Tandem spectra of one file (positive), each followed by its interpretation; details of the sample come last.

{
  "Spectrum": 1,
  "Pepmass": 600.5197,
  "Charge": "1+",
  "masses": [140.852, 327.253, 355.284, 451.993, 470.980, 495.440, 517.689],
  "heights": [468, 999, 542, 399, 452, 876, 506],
  "ion": ["", "C19H35O4+", "C21H39O4+", "", "", "C31H59O4+", ""]
}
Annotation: Tentative composition C35H70NO6+. Eluted at 0.4 min.

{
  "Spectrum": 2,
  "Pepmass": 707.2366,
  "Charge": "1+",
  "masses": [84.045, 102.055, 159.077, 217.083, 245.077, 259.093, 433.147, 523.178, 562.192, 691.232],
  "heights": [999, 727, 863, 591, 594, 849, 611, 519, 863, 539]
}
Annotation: By mass alone: 159.077 C6H11N2O3+, 102.055 C4H8NO2+, 84.045 C4H6NO+. Often a marker: 84.045 (glutamate or glutamine fragment); isomers are possible. No formula scored well. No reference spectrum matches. Eluted at 0.5 min.

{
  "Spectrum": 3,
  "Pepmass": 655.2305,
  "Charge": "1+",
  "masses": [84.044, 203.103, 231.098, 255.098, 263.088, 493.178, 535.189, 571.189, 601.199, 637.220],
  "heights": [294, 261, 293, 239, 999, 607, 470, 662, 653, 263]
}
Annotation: Neutral losses: H2O to 637.220, 3 H2O to 601.199, C6H10O5 to 493.178. By mass alone: 84.044 C4H6NO+. Often a marker: 84.044 (glutamate or glutamine fragment); isomers are possible. Candidate ion formulas, none certain: C24H39N4O17+ (100% of fragment height). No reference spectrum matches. Eluted at 0.5 min.

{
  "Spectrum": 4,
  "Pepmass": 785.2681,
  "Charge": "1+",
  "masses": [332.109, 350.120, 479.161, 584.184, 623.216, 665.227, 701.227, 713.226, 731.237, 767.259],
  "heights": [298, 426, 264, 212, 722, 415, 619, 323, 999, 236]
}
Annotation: Neutral losses: 3 H2O to 731.237, C6H10O5 to 623.216. No formula scored well. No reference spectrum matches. Eluted at 0.5 min.

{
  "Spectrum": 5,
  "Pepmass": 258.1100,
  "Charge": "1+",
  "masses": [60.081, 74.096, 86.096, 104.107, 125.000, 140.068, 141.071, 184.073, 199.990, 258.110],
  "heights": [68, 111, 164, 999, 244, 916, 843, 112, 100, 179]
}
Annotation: Ion formula C8H21NO6P+; adduct and structure open. Eluted at 0.6 min.

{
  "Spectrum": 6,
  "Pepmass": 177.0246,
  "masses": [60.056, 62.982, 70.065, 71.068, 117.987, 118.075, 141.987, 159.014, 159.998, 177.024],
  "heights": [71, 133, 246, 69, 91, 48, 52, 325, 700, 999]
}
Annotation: Neutral losses: NH3 to 159.998, H2O to 159.014. No formula scored well. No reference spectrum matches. Eluted at 0.6 min.

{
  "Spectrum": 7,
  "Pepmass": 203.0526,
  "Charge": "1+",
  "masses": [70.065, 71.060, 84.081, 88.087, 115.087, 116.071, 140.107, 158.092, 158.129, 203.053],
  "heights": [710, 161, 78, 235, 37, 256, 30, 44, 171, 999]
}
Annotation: By mass alone: 71.060 C3H7N2+. No formula scored well. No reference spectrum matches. Eluted at 0.6 min.

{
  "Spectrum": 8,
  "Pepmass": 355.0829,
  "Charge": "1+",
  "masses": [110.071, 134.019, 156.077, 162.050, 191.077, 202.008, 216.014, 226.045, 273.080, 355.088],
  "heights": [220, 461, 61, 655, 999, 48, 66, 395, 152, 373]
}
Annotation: By mass alone: 156.077 C6H10N3O2+, 110.071 C5H8N3+. Often a marker: 110.071 (histidine immonium); isomers are possible. No formula scored well. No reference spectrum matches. Eluted at 0.7 min.

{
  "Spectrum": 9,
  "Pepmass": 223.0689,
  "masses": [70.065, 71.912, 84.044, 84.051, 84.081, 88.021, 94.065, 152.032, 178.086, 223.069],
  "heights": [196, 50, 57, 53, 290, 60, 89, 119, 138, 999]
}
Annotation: By mass alone: 94.065 C6H8N+, 84.081 C5H10N+, 84.044 C4H6NO+, 70.065 C4H8N+. Often a marker: 84.081 (lysine or pipecolate immonium), 84.044 (glutamate or glutamine fragment), 70.065 (proline immonium); isomers are possible. No formula scored well. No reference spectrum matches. Eluted at 0.7 min.

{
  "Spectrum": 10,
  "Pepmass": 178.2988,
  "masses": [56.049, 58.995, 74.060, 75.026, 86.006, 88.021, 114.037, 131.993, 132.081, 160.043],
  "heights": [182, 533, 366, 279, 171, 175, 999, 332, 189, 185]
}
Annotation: No formula scored well. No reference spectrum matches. Eluted at 0.9 min.

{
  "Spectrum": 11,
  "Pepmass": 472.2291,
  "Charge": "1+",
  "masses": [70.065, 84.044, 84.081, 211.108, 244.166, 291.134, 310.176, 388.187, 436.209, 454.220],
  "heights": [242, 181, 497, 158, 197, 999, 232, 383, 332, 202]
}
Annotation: Neutral losses: H2O to 454.220, 2 H2O to 436.209, C6H10O5 to 310.176. By mass alone: 84.081 C5H10N+, 84.044 C4H6NO+, 70.065 C4H8N+. Often a marker: 84.081 (lysine or pipecolate immonium), 84.044 (glutamate or glutamine fragment), 70.065 (proline immonium); isomers are possible. Candidate ion formulas, none certain: C21H34N3O9+ (95% of fragment height). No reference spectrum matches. Eluted at 0.9 min.

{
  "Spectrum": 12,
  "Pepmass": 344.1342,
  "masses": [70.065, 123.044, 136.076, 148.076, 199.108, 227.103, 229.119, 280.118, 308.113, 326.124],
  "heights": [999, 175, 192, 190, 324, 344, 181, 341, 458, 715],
  "ion": ["C4H8N+", "C7H7O2+", "C8H10NO+", "C9H10NO+", "", "", "", "C14H18NO5+", "C15H18NO6+", "C15H20NO7+"]
}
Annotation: Tentatively N-Fructosyl tyrosine, O=C(O)C(Cc1ccc(O)cc1)NCC1(O)OC(CO)C(O)C1O or a related isomer (C15H21NO8, [M+H]+). Eluted at 0.9 min.
Candidates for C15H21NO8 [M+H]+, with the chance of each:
  N-Fructosyl tyrosine, O=C(O)C(Cc1ccc(O)cc1)NCC1(O)OC(CO)C(O)C1O 0.13
  N-(1-deoxy-fructopyranos-1-yl)-tyrosine betaine, O=C(O)C(Cc1ccc(O)cc1)NCC1(O)OCC(O)C(O)C1O 0.06
  O=C(O)C(Cc1ccc(O)cc1)NC1(CO)OC(CO)C(O)C1O 0.05
  O=C(O)C(Cc1ccc(O)cc1)NCC(=O)C(O)C(O)C(O)CO 0.03
  other 0.73

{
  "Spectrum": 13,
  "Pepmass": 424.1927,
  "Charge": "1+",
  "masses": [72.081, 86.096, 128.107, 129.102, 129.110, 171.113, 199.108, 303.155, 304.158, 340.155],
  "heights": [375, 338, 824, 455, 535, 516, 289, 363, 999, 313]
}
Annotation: By mass alone: 171.113 C8H15N2O2+, 129.102 C6H13N2O+, 128.107 C7H14NO+, 86.096 C5H12N+, 72.081 C4H10N+. Often a marker: 86.096 (leucine or isoleucine immonium); isomers are possible. No formula scored well. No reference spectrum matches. Eluted at 1.0 min.

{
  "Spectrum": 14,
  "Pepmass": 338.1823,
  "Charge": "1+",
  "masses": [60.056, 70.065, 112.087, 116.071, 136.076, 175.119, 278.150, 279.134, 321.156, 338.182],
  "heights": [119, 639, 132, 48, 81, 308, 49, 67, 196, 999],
  "ion": ["", "C4H8N+", "C5H10N3+", "C5H10NO2+", "C8H10NO+", "C6H15N4O2+", "C14H20N3O3+", "C14H19N2O4+", "C15H21N4O4+", "precursor"]
}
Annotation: Tentatively Arginyltyrosine, N=C(N)NCCCC(N)C(=O)NC(Cc1ccc(O)cc1)C(=O)O or a related isomer (C15H23N5O4, [M+H]+). Likely class: Carboxylic acids and derivatives. Eluted at 1.0 min.
Candidates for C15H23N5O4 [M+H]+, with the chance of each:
  Arginyltyrosine, N=C(N)NCCCC(N)C(=O)NC(Cc1ccc(O)cc1)C(=O)O 0.25
  Kyotorphin, N=C(N)NCCCC(NC(=O)C(N)Cc1ccc(O)cc1)C(=O)O 0.10
  other 0.65

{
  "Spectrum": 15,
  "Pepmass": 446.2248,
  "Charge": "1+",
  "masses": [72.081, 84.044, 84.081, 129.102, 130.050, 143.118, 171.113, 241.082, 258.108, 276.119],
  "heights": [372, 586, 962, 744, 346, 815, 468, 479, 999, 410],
  "ion": ["C4H10N+", "C4H6NO+", "C5H10N+", "C6H13N2O+", "C5H8NO3+", "C7H15N2O+", "C8H15N2O2+", "C10H13N2O5+", "C10H16N3O5+", "C10H18N3O6+"]
}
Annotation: Tentative composition C18H32N5O8+. Eluted at 1.0 min.

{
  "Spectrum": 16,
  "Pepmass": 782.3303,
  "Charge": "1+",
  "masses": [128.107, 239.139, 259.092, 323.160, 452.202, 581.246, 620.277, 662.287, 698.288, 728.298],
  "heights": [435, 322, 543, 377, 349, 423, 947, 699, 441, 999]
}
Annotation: Neutral losses: 3 H2O to 728.298, C6H10O5 to 620.277. By mass alone: 128.107 C7H14NO+. No formula scored well. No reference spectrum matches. Eluted at 1.0 min.

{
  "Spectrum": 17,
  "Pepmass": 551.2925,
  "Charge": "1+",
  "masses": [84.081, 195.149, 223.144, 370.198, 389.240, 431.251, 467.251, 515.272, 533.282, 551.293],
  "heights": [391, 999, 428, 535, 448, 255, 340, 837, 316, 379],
  "ion": ["C5H10N+", "C11H19N2O+", "C12H19N2O2+", "C17H28N3O6+", "C17H33N4O6+", "", "C22H35N4O7+", "C23H39N4O9+", "C23H41N4O10+", "precursor"]
}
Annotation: Tentative composition C23H43N4O11+. Eluted at 1.0 min.

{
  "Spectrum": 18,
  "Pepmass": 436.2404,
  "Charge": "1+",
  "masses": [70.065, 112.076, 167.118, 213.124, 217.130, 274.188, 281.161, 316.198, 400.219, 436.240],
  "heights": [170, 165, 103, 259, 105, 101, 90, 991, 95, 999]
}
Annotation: Neutral losses: C6H10O5 to 274.188. Candidate ion formulas, none certain: C17H34N5O8+ (95% of fragment height). Top candidate: [M+H]+ of C17H33N5O8. If C17H34N5O8+: assigned ions: 400.219 C17H30N5O6+, 316.198 C13H26N5O4+, 274.188 C11H24N5O3+, 217.130 C8H17N4O3+, 213.124 C10H17N2O3+, 167.118 C9H15N2O+, 112.076 C6H10NO+, 70.065 C4H8N+. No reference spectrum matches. Eluted at 1.1 min.

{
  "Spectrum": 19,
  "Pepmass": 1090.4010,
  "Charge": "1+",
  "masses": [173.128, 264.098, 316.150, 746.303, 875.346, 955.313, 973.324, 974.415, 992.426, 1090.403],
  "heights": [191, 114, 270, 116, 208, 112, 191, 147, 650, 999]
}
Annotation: Neutral losses: H3PO4 to 992.426. By mass alone: 173.128 C8H17N2O2+. No formula scored well. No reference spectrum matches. Eluted at 1.1 min.

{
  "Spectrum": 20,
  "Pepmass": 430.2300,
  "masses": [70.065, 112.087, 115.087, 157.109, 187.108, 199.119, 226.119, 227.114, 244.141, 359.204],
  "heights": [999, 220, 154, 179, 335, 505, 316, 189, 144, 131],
  "ion": ["C4H8N+", "C5H10N3+", "C5H11N2O+", "C6H13N4O+", "C8H15N2O3+", "C8H15N4O2+", "C10H16N3O3+", "C9H15N4O3+", "C9H18N5O3+", "C16H29N3O6+•"]
}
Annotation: C18H32N5O7+; most likely C18H31N5O7 as [M+H]+. No structure assigned. Eluted at 1.1 min.

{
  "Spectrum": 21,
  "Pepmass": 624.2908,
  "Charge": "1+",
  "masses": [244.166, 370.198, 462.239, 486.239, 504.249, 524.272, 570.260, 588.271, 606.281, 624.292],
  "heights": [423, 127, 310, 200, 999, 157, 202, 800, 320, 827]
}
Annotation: Neutral losses: H2O to 606.281, 3 H2O to 570.260, C6H10O5 to 462.239. Candidate ion formulas, none certain: C33H42N3O9+ (100% of fragment height). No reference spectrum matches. Eluted at 1.1 min.

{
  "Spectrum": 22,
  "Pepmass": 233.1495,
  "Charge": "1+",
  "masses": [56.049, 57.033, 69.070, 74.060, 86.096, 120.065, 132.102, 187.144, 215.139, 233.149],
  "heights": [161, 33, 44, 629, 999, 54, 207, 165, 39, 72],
  "ion": ["C3H6N+", "", "C5H9+", "C3H8NO+", "C5H12N+", "C4H10NO3+", "C6H14NO2+", "C9H19N2O2+", "", "precursor"]
}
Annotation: C10H21N2O4+; most likely C10H20N2O4 as [M+H]+. No structure assigned. Eluted at 1.2 min.
Candidates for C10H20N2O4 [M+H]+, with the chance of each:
  Threonylleucine, CC(C)CC(NC(=O)C(N)C(C)O)C(=O)O 0.30
  Thr-Ile, CCC(C)C(NC(=O)C(N)C(C)O)C(=O)O 0.10
  other 0.60

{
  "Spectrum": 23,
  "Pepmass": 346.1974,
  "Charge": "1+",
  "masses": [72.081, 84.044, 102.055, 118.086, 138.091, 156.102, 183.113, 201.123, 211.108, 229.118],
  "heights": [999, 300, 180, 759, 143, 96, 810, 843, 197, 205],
  "ion": ["C4H10N+", "C4H6NO+", "C4H8NO2+", "C5H12NO2+", "C8H12NO+", "C8H14NO2+", "C9H15N2O2+", "C9H17N2O3+", "C10H15N2O3+", "C10H17N2O4+"]
}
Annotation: Tentatively Glu-Val-Val, CC(C)C(NC(=O)C(NC(=O)C(N)CCC(=O)O)C(C)C)C(=O)O or a related isomer (C15H27N3O6, [M+H]+). Likely class: Polypeptides. Eluted at 1.3 min.
Candidates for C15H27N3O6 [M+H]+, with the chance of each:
  Glu-Val-Val, CC(C)C(NC(=O)C(NC(=O)C(N)CCC(=O)O)C(C)C)C(=O)O 0.59
  other 0.41

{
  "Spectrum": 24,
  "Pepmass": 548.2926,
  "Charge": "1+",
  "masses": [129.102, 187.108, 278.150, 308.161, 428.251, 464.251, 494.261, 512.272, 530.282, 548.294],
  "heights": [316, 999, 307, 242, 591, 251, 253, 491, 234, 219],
  "ion": ["C6H13N2O+", "C8H15N2O3+", "C14H20N3O3+", "C15H22N3O4+", "C19H34N5O6+", "C22H34N5O6+", "C23H36N5O7+", "C23H38N5O8+", "C23H40N5O9+", "precursor"]
}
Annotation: Tentative composition C23H42N5O10+. Eluted at 1.3 min.

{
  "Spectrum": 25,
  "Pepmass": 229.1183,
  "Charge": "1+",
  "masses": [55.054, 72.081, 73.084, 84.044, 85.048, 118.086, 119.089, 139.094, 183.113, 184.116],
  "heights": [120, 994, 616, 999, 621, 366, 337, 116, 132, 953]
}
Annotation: Ion formula C10H17N2O4+; adduct and structure open. Some main peaks are unassigned, so the spectrum may be mixed. Eluted at 1.3 min.

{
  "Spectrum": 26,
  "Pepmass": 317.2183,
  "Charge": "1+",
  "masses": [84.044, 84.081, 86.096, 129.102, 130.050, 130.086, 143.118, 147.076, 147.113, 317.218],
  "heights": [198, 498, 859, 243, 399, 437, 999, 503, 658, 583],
  "ion": ["C4H6NO+", "C5H10N+", "C5H12N+", "C6H13N2O+", "C5H8NO3+", "C6H12NO2+", "C7H15N2O+", "C5H11N2O3+", "C6H15N2O2+", "precursor"]
}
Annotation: Tentatively glycylisoleucyllysine, CCC(C)C(NC(=O)CN)C(=O)NC(CCCCN)C(=O)O or a related isomer (C14H28N4O4, [M+H]+). Likely class: Polypeptides. Eluted at 1.4 min.
Candidates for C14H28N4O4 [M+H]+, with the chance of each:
  glycylisoleucyllysine, CCC(C)C(NC(=O)CN)C(=O)NC(CCCCN)C(=O)O 0.09
  glycylleucyllysine, CC(C)CC(NC(=O)CN)C(=O)NC(CCCCN)C(=O)O 0.04
  other 0.87

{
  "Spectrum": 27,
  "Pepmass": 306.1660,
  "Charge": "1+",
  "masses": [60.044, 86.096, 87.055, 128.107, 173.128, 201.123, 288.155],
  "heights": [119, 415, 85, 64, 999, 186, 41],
  "ion": ["C2H6NO+", "C5H12N+", "C3H7N2O+", "C7H14NO+", "C8H17N2O2+", "C9H17N2O3+", "C12H22N3O5+"]
}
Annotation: C12H24N3O6+; most likely C12H23N3O6 as [M+H]+. No structure assigned. Likely class: Polypeptides. Eluted at 1.4 min.
Candidates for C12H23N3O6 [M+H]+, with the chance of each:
  Ser-Leu-Ser, CC(C)CC(NC(=O)C(N)CO)C(=O)NC(CO)C(=O)O 0.16
  Ser-Ile-Ser, CCC(C)C(NC(=O)C(N)CO)C(=O)NC(CO)C(=O)O 0.04
  other 0.80

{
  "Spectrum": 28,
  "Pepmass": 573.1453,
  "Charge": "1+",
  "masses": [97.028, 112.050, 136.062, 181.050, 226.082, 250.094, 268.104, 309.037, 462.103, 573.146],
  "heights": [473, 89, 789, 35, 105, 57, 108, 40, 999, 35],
  "ion": ["C5H5O2+", "C4H6N3O+", "C5H6N5+", "", "C9H12N3O4+", "C10H12N5O3+", "C10H14N5O4+", "", "C15H21N5O10P+", "precursor"]
}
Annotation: Tentatively Nc1ccn(C2OC(CO)C(O)C2OP(=O)(O)OCC2OC(n3cnc4c(N)ncnc43)C(O)C2O)c(=O)n1 or a related isomer (C19H25N8O11P, [M+H]+). Likely class: Pyrimidine nucleotides. Eluted at 1.5 min.
Candidates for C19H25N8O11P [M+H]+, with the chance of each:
  Nc1ccn(C2OC(COP(=O)(O)OC3C(CO)OC(n4cnc5c(N)ncnc54)C3O)C(O)C2O)c(=O)n1 0.17
  Nc1ccn(C2OC(COP(=O)(O)OC3C(O)C(CO)OC3n3cnc4c(N)ncnc43)C(O)C2O)c(=O)n1 0.15
  Nc1ccn(C2OC(CO)C(O)C2OP(=O)(O)OCC2OC(n3cnc4c(N)ncnc43)C(O)C2O)c(=O)n1 0.13
  CpA, Nc1ccn(C2OC(CO)C(OP(=O)(O)OCC3OC(n4cnc5c(N)ncnc54)C(O)C3O)C2O)c(=O)n1 0.05
  other 0.50

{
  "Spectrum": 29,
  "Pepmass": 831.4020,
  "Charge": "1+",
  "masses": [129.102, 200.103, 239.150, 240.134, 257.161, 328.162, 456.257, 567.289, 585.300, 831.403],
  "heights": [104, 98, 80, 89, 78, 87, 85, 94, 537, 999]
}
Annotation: By mass alone: 129.102 C6H13N2O+. No formula scored well. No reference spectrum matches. Eluted at 1.5 min.

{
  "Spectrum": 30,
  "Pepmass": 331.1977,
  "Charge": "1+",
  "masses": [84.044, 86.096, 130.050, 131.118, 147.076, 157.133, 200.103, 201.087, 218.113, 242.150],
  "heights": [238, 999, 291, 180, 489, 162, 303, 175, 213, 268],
  "ion": ["C4H6NO+", "C5H12N+", "C5H8NO3+", "C6H15N2O+", "C5H11N2O3+", "C8H17N2O+", "C8H14N3O3+", "C8H13N2O4+", "C8H16N3O4+", "C11H20N3O3+"]
}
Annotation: Tentatively Ile-Ala-Gln, CCC(C)C(N)C(=O)NC(C)C(=O)NC(CCC(N)=O)C(=O)O or a related isomer (C14H26N4O5, [M+H]+). Likely class: Polypeptides. Eluted at 1.6 min.
Candidates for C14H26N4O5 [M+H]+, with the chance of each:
  Ile-Ala-Gln, CCC(C)C(N)C(=O)NC(C)C(=O)NC(CCC(N)=O)C(=O)O 0.38
  other 0.62

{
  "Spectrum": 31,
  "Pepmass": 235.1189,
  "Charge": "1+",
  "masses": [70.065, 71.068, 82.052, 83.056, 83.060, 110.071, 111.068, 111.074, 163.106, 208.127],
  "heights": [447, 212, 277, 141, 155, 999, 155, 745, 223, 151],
  "ion": ["C4H8N+ pyrrolinium (proline/pyrrolidine immonium)", "", "", "", "C4H7N2+ from *Cc1cnc[nH]1", "C5H8N3+ histidine immonium", "", "", "", ""]
}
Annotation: [M+H]+ of C11H14N4O2, probably Cyclo(his-pro), O=C1C(Cc2cnc[nH]2)N=C(O)C2CCCN12. Likely class: Carboxylic acids and derivatives. Eluted at 1.6 min.
Candidates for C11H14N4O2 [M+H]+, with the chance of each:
  Cyclo(his-pro), O=C1C(Cc2cnc[nH]2)N=C(O)C2CCCN12 0.83
  other 0.17

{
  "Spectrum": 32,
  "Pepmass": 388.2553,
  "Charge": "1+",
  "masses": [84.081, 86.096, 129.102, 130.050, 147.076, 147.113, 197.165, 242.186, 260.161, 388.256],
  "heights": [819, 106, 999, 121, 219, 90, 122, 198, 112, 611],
  "ion": ["C5H10N+", "C5H12N+", "C6H13N2O+", "C5H8NO3+", "C5H11N2O3+", "C6H15N2O2+", "C11H21N2O+", "C12H24N3O2+", "C11H22N3O4+", "precursor"]
}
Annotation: C17H34N5O5+; most likely C17H33N5O5 as [M+H]+. No structure assigned. Likely class: Polypeptides. Eluted at 1.7 min.
Candidates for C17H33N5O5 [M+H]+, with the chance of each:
  Lys-Leu-Gln, CC(C)CC(NC(=O)C(N)CCCCN)C(=O)NC(CCC(N)=O)C(=O)O 0.14
  Lys-Ile-Gln, CCC(C)C(NC(=O)C(N)CCCCN)C(=O)NC(CCC(N)=O)C(=O)O 0.04
  other 0.82

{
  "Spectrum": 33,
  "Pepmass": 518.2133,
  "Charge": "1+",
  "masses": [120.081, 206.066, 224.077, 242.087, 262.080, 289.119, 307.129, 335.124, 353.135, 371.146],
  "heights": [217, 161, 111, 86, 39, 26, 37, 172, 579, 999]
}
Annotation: By mass alone: 120.081 C8H10N+. Often a marker: 120.081 (phenylalanine immonium); isomers are possible. Candidate ion formulas, none certain: C25H32N3O9+ (88% of fragment height). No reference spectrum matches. Eluted at 1.7 min.

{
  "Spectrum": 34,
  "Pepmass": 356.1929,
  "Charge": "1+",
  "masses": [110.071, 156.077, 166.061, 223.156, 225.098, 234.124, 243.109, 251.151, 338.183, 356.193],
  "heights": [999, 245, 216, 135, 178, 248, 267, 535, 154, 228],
  "ion": ["C5H8N3+", "C6H10N3O2+", "C7H8N3O2+", "C11H19N4O+", "C9H13N4O3+", "C12H16N3O2+", "C9H15N4O4+", "C12H19N4O2+", "C15H24N5O4+", "precursor"]
}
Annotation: Tentatively CC(C)CC(N)C(=O)NC(Cc1cnc[nH]1)C(=O)NC(CO)C(=O)O or a related isomer (C15H25N5O5, [M+H]+). Eluted at 1.8 min.
Candidates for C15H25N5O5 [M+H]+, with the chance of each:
  CC(C)CC(N)C(=O)NC(Cc1cnc[nH]1)C(=O)NC(CO)C(=O)O 0.24
  other 0.76

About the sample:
Acquired on: Orbitrap Fusion Lumos
Preparation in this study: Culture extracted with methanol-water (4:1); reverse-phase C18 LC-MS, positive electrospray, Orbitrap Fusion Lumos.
Extract: methanol-water (4:1)
Material: culture
Method: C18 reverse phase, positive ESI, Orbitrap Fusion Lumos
Run type: medium control
Treatment: cholic acid and deoxycholic acid without GR-7
Project: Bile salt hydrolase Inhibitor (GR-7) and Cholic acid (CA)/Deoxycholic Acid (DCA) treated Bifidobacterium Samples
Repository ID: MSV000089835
